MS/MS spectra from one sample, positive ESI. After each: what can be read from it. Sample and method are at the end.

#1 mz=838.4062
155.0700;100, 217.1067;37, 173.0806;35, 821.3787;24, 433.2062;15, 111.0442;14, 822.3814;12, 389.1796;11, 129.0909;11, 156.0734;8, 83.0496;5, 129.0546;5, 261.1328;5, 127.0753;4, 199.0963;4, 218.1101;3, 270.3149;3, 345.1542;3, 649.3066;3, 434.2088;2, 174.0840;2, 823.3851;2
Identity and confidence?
Ion C38H64NO19+, likely [M+NH4]+ of C38H60O19; structure open. Confidence 0.89. Elutes at 5.6 min.
Fragment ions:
83.0496 C5H7O+
111.0442 C6H7O2+
129.0546 C6H9O3+
129.0909 C7H13O2+
173.0806 C8H13O4+
217.1067 C10H17O5+
261.1328 C12H21O6+
389.1796 C18H29O9+
433.2062 C20H33O10+
821.3787 C38H61O19+ (loss of NH3)
822.3814 C37H60NO19+ (loss of CH4)

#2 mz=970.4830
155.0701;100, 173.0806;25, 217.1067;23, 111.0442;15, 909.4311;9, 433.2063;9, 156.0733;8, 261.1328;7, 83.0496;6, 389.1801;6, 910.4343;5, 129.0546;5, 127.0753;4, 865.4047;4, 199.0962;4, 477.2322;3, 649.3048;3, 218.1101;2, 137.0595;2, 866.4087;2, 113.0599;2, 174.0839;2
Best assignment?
Ion formula probably C44H76NO22+. Confidence 0.70. Elutes at 5.6 min.
Fragment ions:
83.0496 C5H7O+
111.0442 C6H7O2+
127.0753 C7H11O2+
129.0546 C6H9O3+
173.0806 C8H13O4+
217.1067 C10H17O5+
261.1328 C12H21O6+
389.1801 C18H29O9+
433.2063 C20H33O10+
865.4047 C40H65O20+ (loss of C4H11NO2)
909.4311 C42H69O21+ (loss of C2H7NO)
910.4343 C41H68NO21+ (loss of C3H8O)

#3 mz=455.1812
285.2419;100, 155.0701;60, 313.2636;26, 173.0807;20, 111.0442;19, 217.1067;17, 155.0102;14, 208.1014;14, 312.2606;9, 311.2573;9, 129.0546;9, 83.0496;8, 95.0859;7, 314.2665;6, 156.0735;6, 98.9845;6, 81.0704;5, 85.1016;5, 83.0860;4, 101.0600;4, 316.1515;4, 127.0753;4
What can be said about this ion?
By mass alone: 95.0859 C7H11+, 83.0496 C5H7O+. No formula scored well. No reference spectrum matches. Elutes at 5.6 min.

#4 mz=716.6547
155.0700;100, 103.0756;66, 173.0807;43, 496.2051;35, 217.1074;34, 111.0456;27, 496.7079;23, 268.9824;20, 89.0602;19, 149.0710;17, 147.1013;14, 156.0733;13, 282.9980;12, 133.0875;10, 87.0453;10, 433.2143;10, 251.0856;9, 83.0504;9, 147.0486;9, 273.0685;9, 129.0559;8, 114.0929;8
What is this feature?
Ion formula probably C46H86NO4+. The call may need more than this one scan. Confidence 0.56. Elutes at 5.6 min.
Chance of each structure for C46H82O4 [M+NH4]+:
CCCCCCCCCCCCCCCC(=O)OC(CO)COC1CCC2(C)C(=CCC3C2CCC2(C)C(C(C)CCCC(C)C)CCC32)C1, p=20%
something else, p=80%
Fragment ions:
103.0756 C5H11O2+
147.1013 C7H15O3+
173.0807 C8H13O4+

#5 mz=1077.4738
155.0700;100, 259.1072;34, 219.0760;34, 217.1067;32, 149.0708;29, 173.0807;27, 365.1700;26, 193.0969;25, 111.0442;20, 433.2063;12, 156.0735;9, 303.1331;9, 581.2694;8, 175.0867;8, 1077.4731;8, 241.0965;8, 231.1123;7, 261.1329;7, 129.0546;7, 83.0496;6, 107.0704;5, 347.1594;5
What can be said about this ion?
By mass alone: 107.0704 C4H11O3+, 83.0496 C5H7O+. No formula scored well. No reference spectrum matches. Elutes at 5.6 min.

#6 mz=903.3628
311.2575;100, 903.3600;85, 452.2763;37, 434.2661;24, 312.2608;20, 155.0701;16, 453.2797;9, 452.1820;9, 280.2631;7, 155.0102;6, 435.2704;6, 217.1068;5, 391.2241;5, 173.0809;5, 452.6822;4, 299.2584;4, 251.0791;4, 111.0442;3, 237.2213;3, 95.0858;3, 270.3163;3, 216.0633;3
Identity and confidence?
Ion C40H64KO20+, likely [M+K]+ of C40H64O20; structure open. Another ion of the same compound would help confirm this. Confidence 0.84. Elutes at 5.6 min.
Fragment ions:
155.0102 C5H8KO3+
173.0809 C8H13O4+
217.1068 C10H17O5+
311.2575 C19H35O3+
391.2241 C21H36KO4+
434.2661 C25H38O6+•
452.2763 C25H40O7+•
903.3600 C40H64KO20+ precursor

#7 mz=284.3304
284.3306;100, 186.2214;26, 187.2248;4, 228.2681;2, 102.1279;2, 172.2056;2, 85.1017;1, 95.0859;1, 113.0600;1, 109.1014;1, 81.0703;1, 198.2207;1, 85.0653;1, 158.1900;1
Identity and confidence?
Ion formula probably C19H42N+. Confidence 0.77. Elutes at 5.6 min.
Fragment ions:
85.1017 C6H13+ (loss of C13H29N)
102.1279 C6H16N+ (loss of C13H26)
172.2056 C11H26N+ (loss of C8H16)
186.2214 C12H28N+ (loss of C7H14)
228.2681 C15H34N+ (loss of C4H8)
284.3306 C19H42N+ precursor

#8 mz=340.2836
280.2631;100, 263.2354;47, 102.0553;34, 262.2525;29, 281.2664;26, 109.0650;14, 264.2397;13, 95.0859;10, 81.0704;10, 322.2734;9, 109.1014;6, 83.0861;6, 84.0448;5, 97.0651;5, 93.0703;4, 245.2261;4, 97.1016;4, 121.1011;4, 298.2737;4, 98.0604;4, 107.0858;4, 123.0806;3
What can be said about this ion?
The ion is C20H38NO3+. Confidence 1.00. Elutes at 5.6 min.
Chance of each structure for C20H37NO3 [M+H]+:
N-[(E,2S)-1-hydroxy-3-oxooctadec-4-en-2-yl]acetamide, CCCCCCCCCCCCCC=CC(=O)C(CO)NC(C)=O, p=19%
something else, p=81%
Fragment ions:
81.0704 C6H9+
83.0861 C6H11+
84.0448 C4H6NO+
93.0703 C7H9+
95.0859 C7H11+
97.0651 C6H9O+
97.1016 C7H13+
102.0553 C4H8NO2+
109.0650 C7H9O+
109.1014 C8H13+
245.2261 C18H29+ (loss of C2H9NO3)
262.2525 C18H32N+ (loss of C2H6O3)
280.2631 C18H34NO+ (loss of C2H4O2)
322.2734 C20H36NO2+ (loss of H2O)

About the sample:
Organism or sample type: Homo sapiens
Instrument: Q Exactive
Preparation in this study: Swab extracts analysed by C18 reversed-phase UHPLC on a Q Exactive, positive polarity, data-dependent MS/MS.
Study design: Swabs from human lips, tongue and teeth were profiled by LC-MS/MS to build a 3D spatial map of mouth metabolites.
Material: mouth swab
Method: C18 RP-UHPLC, Q Exactive, positive mode
Title: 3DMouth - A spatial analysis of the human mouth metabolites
Keywords: Human, Swab, Mouth, Teeth
